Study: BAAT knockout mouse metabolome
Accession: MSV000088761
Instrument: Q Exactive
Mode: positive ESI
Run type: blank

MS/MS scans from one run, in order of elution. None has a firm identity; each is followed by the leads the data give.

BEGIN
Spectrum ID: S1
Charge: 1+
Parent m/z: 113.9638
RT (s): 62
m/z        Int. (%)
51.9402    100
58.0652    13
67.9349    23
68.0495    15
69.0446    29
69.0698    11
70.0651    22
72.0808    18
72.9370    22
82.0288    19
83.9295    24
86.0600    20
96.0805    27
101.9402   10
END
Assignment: No annotation.

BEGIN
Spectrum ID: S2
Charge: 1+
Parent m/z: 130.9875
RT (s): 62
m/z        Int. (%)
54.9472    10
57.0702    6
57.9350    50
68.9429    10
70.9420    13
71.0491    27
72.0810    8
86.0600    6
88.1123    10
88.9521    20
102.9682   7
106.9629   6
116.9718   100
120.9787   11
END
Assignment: Likely inorganic or metal-containing ion.

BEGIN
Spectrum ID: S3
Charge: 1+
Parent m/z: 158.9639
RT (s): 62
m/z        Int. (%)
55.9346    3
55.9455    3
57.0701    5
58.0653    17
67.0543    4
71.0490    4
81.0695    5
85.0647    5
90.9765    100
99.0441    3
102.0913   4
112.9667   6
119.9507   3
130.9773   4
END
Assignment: Likely inorganic or metal-containing ion. This scan alone may not settle the call.
